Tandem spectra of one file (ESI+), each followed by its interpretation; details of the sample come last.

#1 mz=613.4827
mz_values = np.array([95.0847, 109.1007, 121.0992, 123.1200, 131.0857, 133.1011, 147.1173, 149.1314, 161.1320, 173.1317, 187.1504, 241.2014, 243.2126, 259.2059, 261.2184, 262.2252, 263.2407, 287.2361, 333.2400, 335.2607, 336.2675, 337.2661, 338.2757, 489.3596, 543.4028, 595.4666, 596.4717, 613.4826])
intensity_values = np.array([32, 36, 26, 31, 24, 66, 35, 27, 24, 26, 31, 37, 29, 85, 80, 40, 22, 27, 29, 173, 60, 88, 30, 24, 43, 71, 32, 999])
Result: The ion is C39H65O5+. A better scan would help confirm this. Eluted at 12.0 min.

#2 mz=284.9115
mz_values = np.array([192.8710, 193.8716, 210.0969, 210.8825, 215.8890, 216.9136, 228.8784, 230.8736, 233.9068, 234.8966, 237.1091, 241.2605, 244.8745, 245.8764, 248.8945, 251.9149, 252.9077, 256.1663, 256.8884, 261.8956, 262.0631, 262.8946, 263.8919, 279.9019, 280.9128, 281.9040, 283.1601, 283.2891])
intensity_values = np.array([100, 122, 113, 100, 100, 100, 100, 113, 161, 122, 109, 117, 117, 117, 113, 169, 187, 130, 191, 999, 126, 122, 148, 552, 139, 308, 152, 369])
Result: Reads as inorganic or metal-containing ion. Eluted at 12.5 min.

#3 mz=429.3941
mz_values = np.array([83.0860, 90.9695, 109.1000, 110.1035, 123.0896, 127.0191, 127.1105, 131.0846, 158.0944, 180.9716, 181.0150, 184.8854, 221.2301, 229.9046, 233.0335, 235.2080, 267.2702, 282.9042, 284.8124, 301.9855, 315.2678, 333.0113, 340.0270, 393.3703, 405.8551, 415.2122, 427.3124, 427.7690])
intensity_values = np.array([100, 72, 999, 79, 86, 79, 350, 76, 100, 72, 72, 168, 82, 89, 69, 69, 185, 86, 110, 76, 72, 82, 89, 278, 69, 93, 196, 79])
annotation = ["C6H11+", "", "C8H13+", "", "", "", "C8H15O+", "C10H11+", "", "", "", "", "", "", "", "", "", "", "", "", "", "", "", "C26H49O2+", "", "", "", ""]
Result: Tentative composition C26H53O4+. Eluted at 11.4 min.

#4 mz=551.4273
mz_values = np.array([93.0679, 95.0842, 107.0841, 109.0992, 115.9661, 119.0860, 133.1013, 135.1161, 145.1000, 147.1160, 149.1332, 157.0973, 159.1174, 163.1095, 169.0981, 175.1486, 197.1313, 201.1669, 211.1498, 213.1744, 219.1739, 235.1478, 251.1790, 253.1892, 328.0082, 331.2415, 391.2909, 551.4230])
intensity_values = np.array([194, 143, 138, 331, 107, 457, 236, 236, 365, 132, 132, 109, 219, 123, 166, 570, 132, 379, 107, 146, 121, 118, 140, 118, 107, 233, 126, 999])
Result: The ion is C40H55O+. A better scan would help confirm this. Eluted at 11.4 min.

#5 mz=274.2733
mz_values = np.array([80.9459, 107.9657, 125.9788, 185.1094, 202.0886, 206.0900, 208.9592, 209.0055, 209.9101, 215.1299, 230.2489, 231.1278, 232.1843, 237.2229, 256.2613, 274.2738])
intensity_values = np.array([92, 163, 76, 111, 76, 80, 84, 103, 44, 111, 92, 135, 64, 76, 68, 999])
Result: Tentative composition C16H36NO2+. Eluted at 12.9 min.

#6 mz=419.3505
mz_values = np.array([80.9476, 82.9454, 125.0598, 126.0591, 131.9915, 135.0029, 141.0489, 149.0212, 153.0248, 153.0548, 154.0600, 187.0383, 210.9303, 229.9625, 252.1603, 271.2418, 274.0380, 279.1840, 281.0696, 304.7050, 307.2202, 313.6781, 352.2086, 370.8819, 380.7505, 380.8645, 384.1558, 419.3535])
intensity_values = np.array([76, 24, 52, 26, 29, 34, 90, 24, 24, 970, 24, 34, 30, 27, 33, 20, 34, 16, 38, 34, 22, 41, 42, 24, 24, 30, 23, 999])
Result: Small ions: 153.0548 C8H9O3+, 125.0598 C7H9O2+. Eluted at 12.3 min.

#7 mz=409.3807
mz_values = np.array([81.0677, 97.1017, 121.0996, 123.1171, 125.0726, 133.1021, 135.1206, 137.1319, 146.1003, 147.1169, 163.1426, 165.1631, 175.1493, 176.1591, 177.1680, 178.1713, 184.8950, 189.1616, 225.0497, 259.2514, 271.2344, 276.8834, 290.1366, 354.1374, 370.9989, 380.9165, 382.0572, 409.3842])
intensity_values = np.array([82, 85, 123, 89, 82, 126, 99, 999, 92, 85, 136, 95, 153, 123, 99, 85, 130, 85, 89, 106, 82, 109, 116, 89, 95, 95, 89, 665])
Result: The ion is C30H49+. A better scan would help confirm this. Eluted at 13.0 min.

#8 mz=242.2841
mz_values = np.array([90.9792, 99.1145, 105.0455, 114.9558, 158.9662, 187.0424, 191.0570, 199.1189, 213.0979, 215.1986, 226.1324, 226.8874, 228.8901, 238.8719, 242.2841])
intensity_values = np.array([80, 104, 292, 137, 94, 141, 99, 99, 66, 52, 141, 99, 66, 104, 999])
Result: The ion is C16H36N+. Eluted at 11.4 min.

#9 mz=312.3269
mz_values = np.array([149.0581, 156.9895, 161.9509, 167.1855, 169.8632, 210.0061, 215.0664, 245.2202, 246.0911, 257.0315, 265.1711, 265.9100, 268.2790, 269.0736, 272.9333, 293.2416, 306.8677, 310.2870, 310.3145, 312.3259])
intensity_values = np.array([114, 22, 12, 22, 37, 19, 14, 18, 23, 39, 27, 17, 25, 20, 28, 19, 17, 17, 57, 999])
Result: Tentative composition C20H42NO+. A better scan would help confirm this. Eluted at 11.3 min.

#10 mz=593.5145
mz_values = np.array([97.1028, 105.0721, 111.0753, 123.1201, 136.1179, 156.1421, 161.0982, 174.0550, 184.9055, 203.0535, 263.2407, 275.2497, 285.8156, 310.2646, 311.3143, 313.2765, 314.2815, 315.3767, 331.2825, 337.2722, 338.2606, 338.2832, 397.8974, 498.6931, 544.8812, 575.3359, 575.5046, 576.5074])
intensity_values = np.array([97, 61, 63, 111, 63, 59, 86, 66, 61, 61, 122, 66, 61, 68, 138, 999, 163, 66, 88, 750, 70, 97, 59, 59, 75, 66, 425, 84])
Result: The ion is C37H69O5+. Eluted at 12.7 min.

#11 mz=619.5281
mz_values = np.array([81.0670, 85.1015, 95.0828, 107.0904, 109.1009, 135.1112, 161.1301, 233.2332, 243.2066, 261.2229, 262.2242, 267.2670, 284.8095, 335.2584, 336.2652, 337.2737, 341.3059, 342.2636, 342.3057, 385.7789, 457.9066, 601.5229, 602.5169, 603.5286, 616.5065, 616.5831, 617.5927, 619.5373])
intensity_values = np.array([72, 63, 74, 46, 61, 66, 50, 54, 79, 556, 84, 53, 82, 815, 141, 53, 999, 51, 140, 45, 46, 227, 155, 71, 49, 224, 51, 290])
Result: The ion is C39H71O5+. A better scan would help confirm this. Eluted at 12.9 min.

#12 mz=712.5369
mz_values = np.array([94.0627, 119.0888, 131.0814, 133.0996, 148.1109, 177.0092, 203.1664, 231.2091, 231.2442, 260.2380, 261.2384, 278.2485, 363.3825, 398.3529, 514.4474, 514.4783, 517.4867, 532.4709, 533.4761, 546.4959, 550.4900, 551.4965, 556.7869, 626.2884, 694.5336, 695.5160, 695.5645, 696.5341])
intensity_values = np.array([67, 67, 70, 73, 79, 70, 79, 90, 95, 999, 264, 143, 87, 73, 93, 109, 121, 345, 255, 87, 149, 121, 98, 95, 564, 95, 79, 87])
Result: Tentative composition C40H74NO9+. Eluted at 11.1 min.

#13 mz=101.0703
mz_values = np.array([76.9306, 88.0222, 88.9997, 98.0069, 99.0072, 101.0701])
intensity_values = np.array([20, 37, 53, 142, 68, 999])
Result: Tentative composition C4H9N2O+. A better scan would help confirm this. Eluted at 12.6 min.

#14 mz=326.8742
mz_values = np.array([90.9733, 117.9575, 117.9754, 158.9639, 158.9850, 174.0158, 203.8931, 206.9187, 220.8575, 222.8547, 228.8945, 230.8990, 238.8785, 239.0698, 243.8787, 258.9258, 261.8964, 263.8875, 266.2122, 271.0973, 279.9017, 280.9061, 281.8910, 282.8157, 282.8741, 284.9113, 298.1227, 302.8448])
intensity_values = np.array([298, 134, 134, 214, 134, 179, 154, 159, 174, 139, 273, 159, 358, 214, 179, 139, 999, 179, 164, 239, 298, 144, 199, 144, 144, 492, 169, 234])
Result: Reads as inorganic or metal-containing ion. Eluted at 12.8 min.

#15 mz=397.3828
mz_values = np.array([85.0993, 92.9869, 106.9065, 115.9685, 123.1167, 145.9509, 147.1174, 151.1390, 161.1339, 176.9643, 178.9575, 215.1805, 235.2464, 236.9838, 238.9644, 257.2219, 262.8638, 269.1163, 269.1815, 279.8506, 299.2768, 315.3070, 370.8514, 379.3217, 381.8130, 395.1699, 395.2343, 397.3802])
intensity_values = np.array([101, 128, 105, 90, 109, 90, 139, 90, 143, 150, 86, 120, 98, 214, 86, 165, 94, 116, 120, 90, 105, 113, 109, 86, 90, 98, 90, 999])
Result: Tentative composition C29H49+. A better scan would help confirm this. Eluted at 11.2 min.

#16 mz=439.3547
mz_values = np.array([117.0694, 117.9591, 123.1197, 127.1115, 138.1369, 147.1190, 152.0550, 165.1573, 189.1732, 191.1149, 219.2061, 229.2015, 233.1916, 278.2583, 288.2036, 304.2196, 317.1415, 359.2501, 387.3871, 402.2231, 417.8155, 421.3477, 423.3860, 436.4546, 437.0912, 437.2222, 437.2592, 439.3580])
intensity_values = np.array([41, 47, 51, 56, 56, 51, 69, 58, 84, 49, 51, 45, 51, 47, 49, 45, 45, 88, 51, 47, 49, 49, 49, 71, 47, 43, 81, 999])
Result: Tentative composition C30H47O2+. A better scan would help confirm this. Eluted at 11.1 min.

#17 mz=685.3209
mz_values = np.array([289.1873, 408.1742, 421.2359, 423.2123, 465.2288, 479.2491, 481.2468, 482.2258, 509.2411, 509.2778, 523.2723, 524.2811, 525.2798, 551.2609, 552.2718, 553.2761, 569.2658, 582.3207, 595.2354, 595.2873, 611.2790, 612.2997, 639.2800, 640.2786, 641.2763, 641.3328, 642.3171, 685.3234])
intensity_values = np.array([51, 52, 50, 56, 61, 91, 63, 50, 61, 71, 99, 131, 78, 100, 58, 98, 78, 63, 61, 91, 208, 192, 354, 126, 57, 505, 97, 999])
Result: Neutral losses: C2H6O to 639.2800, C5H8O4 to 553.2761. Eluted at 11.2 min.

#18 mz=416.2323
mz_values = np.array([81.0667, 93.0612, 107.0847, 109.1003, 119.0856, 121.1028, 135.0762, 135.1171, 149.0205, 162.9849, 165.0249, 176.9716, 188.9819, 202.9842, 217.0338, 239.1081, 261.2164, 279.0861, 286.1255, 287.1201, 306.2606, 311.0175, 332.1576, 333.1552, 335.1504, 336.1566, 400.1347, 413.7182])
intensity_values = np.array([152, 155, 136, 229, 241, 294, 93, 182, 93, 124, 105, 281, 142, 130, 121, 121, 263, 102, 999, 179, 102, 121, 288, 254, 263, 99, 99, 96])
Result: Small ions: 135.1171 C10H15+, 119.0856 C9H11+, 109.1003 C8H13+, 107.0847 C8H11+. Eluted at 12.1 min.

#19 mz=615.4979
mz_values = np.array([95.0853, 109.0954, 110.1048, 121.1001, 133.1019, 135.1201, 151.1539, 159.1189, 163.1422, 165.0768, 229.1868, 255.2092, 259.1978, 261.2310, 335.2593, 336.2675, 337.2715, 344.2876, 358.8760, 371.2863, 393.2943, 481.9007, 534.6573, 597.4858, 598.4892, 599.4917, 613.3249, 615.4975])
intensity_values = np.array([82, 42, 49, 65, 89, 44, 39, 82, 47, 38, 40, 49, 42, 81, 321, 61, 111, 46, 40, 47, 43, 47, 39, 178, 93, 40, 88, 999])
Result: The ion is C39H67O5+. Eluted at 11.7 min.

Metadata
Organism: Citrus sinensis
Acquired on: maXis 4G
Preparation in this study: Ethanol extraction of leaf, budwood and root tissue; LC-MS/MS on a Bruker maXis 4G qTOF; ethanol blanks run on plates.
Sample: extract: ethanol; strain: Hamlin scion; material: Leaf
Title: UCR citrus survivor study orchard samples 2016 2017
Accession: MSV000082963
